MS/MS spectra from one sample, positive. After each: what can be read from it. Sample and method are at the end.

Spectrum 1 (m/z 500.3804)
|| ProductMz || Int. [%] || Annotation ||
|| 115.0753 || 12.5 || C6H11O2+ ||
|| 117.0911 || 100.0 || C6H13O2+ ||
|| 157.1230 || 4.3 || C9H17O2+ ||
|| 175.1331 || 49.2 || C9H19O3+ ||
|| 233.1747 || 18.4 || C12H25O4+ ||
|| 309.2289 || 4.6 || C15H33O6+ ||
|| 330.0875 || 4.1 ||  ||
|| 348.9677 || 4.6 ||  ||
|| 447.3445 || 4.7 ||  ||
|| 476.9632 || 4.4 ||  ||
Best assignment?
[M+NH4]+ of C24H50O9, probably PPG (8), CC(O)COC(C)COC(C)COC(C)COC(C)COC(C)COC(C)COC(C)CO. Confidence 0.75. tR 3.8 min.
Structure candidates for C24H50O9 [M+NH4]+, most likely first: 75% PPG (8), CC(O)COC(C)COC(C)COC(C)COC(C)COC(C)COC(C)COC(C)CO; 5% OCCCOCCCOCCCOCCCOCCCOCCCOCCCOCCCO; 4% CC(O)COC(C)COC(C)COC(C)COCC(C)OCC(C)OCC(C)OCC(C)O; 16% not listed

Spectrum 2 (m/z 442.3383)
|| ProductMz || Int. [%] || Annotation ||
|| 102.1182 || 5.0 ||  ||
|| 115.0757 || 5.3 || C6H11O2+ ||
|| 117.0911 || 100.0 || C6H13O2+ ||
|| 175.1329 || 38.1 || C9H19O3+ ||
|| 233.1750 || 17.9 || C12H25O4+ ||
|| 251.1860 || 10.0 || C12H27O5+ ||
|| 263.8657 || 5.6 ||  ||
|| 291.2162 || 5.1 ||  ||
|| 425.3105 || 11.9 || C21H45O8+ ||
What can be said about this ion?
[M+NH4]+ of C21H44O8, probably PPG (7), CC(O)COC(C)COC(C)COC(C)COC(C)COC(C)COC(C)CO. Class: Organooxygen compounds. Confidence 0.75. tR 3.5 min.
Structure candidates for C21H44O8 [M+NH4]+, most likely first: 75% PPG (7), CC(O)COC(C)COC(C)COC(C)COC(C)COC(C)COC(C)CO; 4% CC(O)COCC(C)OCC(C)OCC(C)OCC(C)OCC(C)OCC(C)O; 21% not listed

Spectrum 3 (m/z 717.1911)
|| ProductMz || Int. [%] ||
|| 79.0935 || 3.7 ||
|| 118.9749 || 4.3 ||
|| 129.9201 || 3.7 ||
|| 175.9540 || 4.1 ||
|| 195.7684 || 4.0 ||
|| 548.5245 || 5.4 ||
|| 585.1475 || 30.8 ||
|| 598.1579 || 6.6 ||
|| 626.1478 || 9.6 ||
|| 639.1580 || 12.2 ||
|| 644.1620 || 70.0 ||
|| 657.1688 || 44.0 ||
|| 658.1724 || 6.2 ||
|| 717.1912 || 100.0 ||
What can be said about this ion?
Losses from the precursor: C2H4O2 to 657.1688, C5H8O4 to 585.1475. No formula scored well. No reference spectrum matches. tR 4.4 min.

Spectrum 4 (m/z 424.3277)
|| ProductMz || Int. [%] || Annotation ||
|| 81.0701 || 14.0 || C6H9+ ||
|| 90.9768 || 20.7 ||  ||
|| 99.0806 || 39.9 || C6H11O+ ||
|| 101.0965 || 11.2 || C6H13O+ ||
|| 115.0755 || 33.5 || C6H11O2+ ||
|| 117.0913 || 21.3 || C6H13O2+ ||
|| 157.1224 || 100.0 || C9H17O2+ ||
|| 175.1333 || 7.7 || C9H19O3+ ||
|| 215.1646 || 10.7 || C12H23O3+ ||
|| 220.9354 || 12.1 ||  ||
|| 313.9651 || 6.1 ||  ||
|| 380.2830 || 6.1 ||  ||
|| 383.2165 || 6.1 ||  ||
|| 407.3006 || 10.4 || C21H43O7+ ||
Identity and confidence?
[M+NH4]+ of C21H42O7; best candidate, uncertain: C=CCOCC(C)OCC(C)OCC(C)OCC(C)OCC(C)OCC(C)O. Confidence 0.60. tR 4.5 min.
Structure candidates for C21H42O7 [M+NH4]+, most likely first: 60% C=CCOCC(C)OCC(C)OCC(C)OCC(C)OCC(C)OCC(C)O; 40% not listed

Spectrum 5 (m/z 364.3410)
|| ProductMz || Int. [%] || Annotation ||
|| 85.1013 || 14.8 || C6H13+ ||
|| 89.0599 || 100.0 ||  ||
|| 99.1171 || 5.2 || C7H15+ ||
|| 133.0858 || 27.9 ||  ||
|| 151.0968 || 96.0 || C6H15O4+ ||
|| 163.9947 || 4.9 ||  ||
|| 286.0727 || 5.1 ||  ||
|| 336.3438 || 5.9 ||  ||
|| 347.3158 || 21.5 || C20H43O4+ ||
Best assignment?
[M+NH4]+ of C20H42O4; a weak lead is 2-[2-(2-tetradecoxyethoxy)ethoxy]ethanol, CCCCCCCCCCCCCCOCCOCCOCCO or something close to it. Confidence 0.61. tR 5.7 min.
Structure candidates for C20H42O4 [M+NH4]+, most likely first: 61% 2-[2-(2-tetradecoxyethoxy)ethoxy]ethanol, CCCCCCCCCCCCCCOCCOCCOCCO; 39% not listed

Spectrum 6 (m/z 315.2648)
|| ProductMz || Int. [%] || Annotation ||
|| 105.0336 || 4.5 || C7H5O+ ||
|| 115.0867 || 100.0 || C5H11N2O+ ||
|| 116.0707 || 12.4 || C5H10NO2+ ||
|| 149.0599 || 23.8 || C9H9O2+ ||
|| 279.2435 || 5.8 || C17H31N2O+ ||
|| 297.2549 || 11.1 || C17H33N2O2+ ||
|| 298.2376 || 7.8 || C17H32NO3+ ||
|| 315.2648 || 8.5 || C17H35N2O3+ precursor ||
What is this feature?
[M+H]+ of C17H34N2O3; a weak lead is Ornithine-C12:0, CCCCCCCCCCCC(=O)NC(CCCN)C(=O)O or something close to it. Class: Carboxylic acids and derivatives. Confidence 0.54. tR 4.4 min.
Structure candidates for C17H34N2O3 [M+H]+, most likely first: 54% Ornithine-C12:0, CCCCCCCCCCCC(=O)NC(CCCN)C(=O)O; 46% not listed

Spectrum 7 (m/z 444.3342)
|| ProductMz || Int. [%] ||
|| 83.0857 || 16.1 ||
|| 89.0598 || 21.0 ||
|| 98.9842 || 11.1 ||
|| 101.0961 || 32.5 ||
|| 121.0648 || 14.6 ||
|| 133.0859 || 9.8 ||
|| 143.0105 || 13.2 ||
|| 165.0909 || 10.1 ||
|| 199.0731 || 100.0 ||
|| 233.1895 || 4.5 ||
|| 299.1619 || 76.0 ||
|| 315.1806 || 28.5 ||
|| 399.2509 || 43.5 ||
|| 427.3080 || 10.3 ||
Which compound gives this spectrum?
Likely formula C24H42O6 ([M+NH4]+, ion C24H46NO6+). Some main peaks are unassigned, so the spectrum may be mixed. tR 5.3 min.

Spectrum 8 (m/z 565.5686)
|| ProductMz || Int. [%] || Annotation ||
|| 281.2953 || 26.3 || C18H37N2+ ||
|| 282.2792 || 100.0 || C18H36NO+ ||
|| 299.3062 || 18.9 || C18H39N2O+ ||
|| 309.3267 || 25.1 || C20H41N2+ ||
|| 310.3106 || 87.5 || C20H40NO+ ||
|| 327.3372 || 20.5 || C20H43N2O+ ||
|| 565.5670 || 14.2 || C36H73N2O2+ precursor ||
Annotation?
[M+H]+ of C36H72N2O2; a weak lead is N-[2-(hexadecanoylamino)ethyl]octadecanamide, CCCCCCCCCCCCCCCCCC(=O)NCCNC(=O)CCCCCCCCCCCCCCC or something close to it. Class: Fatty Acyls. Confidence 0.52. tR 5.7 min.
Structure candidates for C36H72N2O2 [M+H]+, most likely first: 43% N-[2-(hexadecanoylamino)ethyl]octadecanamide, CCCCCCCCCCCCCCCCCC(=O)NCCNC(=O)CCCCCCCCCCCCCCC; 57% not listed

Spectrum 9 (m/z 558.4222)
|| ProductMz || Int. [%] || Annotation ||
|| 99.0806 || 5.4 || C6H11O+ ||
|| 115.0756 || 11.8 || C6H11O2+ ||
|| 117.0911 || 100.0 || C6H13O2+ ||
|| 153.9532 || 4.6 ||  ||
|| 175.1327 || 40.9 || C9H19O3+ ||
|| 233.1753 || 15.9 || C12H25O4+ ||
|| 263.1402 || 10.3 ||  ||
|| 264.1419 || 13.8 ||  ||
|| 296.1687 || 5.9 ||  ||
|| 309.3247 || 4.8 ||  ||
|| 360.1931 || 9.6 ||  ||
|| 361.1950 || 18.0 ||  ||
|| 434.2873 || 4.5 ||  ||
|| 541.3975 || 5.5 || C27H57O10+ ||
Which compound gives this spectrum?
[M+NH4]+ of C27H56O10; best candidate, uncertain: PPG (9), CC(O)COC(C)COC(C)COC(C)COC(C)COC(C)COC(C)COC(C)COC(C)CO. Class: Organooxygen compounds. Confidence 0.64. tR 4.1 min.
Structure candidates for C27H56O10 [M+NH4]+, most likely first: 64% PPG (9), CC(O)COC(C)COC(C)COC(C)COC(C)COC(C)COC(C)COC(C)COC(C)CO; 36% not listed

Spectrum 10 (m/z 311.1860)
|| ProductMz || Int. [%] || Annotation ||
|| 111.0443 || 4.8 || C6H7O2+ ||
|| 153.0549 || 10.0 || C8H9O3+ ||
|| 181.0501 || 4.6 || C9H9O4+ ||
|| 191.1074 || 4.5 || C12H15O2+ ||
|| 209.1175 || 100.0 || C12H17O3+ ||
|| 237.1125 || 79.0 || C13H17O4+ ||
|| 255.1231 || 17.6 || C13H19O5+ ||
|| 293.1754 || 6.6 || C17H25O4+ ||
|| 311.1852 || 7.8 || C17H27O5+ precursor ||
What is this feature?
Likely formula C17H26O5 ([M+H]+, ion C17H27O5+). Confidence 0.83. tR 4.5 min.

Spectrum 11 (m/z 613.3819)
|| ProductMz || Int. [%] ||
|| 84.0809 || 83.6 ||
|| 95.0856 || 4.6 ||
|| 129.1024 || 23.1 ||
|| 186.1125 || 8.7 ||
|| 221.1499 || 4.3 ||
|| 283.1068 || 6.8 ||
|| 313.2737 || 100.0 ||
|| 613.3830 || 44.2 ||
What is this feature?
By mass alone: 129.1024 C6H13N2O+, 84.0809 C5H10N+. Often a marker: 84.0809 (lysine or pipecolate immonium); isomers are possible. Tentative formulas, best first: C30H53N4O9+, score 0.13. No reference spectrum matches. tR 5.3 min.

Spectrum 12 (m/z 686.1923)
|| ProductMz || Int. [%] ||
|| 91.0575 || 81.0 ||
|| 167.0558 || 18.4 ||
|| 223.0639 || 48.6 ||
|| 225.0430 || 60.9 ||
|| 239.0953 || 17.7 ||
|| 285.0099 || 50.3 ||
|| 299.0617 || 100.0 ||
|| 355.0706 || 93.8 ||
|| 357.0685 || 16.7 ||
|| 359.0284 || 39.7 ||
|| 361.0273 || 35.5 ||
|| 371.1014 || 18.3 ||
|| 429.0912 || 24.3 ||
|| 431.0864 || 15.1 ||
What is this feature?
Likely siloxane background ion. Confidence 0.95. tR 6.4 min.

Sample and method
Species: Bacillus subtilis
Acquired on: Q Exactive
Strain: ALBA01
Treatment: post-ST (after coculture with Setophoma terrestris)
Title: Bacillus-Fungus interaction IV
